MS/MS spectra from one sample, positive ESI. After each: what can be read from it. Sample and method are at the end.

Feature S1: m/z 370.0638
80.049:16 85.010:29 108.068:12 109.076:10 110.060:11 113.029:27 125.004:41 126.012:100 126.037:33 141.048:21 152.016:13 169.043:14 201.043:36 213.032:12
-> C13H16N5O4S2+; most likely C13H15N5O4S2 as [M+H]+. No structure assigned. Estimated probability 0.87. It comes off at 342 s. Energy setting: 35.
Assigned peaks: 80.049 C5H6N+; 85.010 C4H5S+; 108.068 C6H8N2+•; 109.076 C6H9N2+; 110.060 C6H8NO+; 125.004 C4H3N3S+•; 126.012 C4H4N3S+; 126.037 C6H8NS+; 141.048 C6H9N2S+; 152.016 C7H6NOS+; 169.043 C7H9N2OS+; 201.043 C6H9N4O2S+ loss of C7H7NO2S; 213.032 C8H9N2O3S+ loss of C5H7N3OS

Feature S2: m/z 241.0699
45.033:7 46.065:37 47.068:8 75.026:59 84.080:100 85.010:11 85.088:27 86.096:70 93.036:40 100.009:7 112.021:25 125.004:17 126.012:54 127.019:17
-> Likely multiply charged ion. This ion alone may not settle the call. Estimated probability 0.90. It comes off at 342 s. Energy setting: 35.

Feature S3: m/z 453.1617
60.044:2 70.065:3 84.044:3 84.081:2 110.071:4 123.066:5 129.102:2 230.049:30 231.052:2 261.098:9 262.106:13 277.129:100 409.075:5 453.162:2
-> C19H25N4O9+; most likely C19H24N4O9 as [M+H]+. No structure assigned. Estimated probability 0.87. It comes off at 340 s. Energy setting: 35.
Assigned peaks: 123.066 C5H7N4+; 230.049 C5H12NO9+; 261.098 C12H13N4O3+ loss of C7H12O6; 262.106 C12H14N4O3+•; 277.129 C13H17N4O3+ loss of C6H8O6; 453.162 C19H25N4O9+ (precursor)

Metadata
Organism or sample type: Homo sapiens
Instrument: Thermo Orbitrap Fusion Lumos Tribrid
Run details: method: reversed-phase positive; time: day 28 after CAR T infusion; treatment: CD19 CAR T cell therapy; material: bone marrow serum; clinical group: leukemia, short-term responder to CD19 CAR T therapy; outcome: Short term responders
Data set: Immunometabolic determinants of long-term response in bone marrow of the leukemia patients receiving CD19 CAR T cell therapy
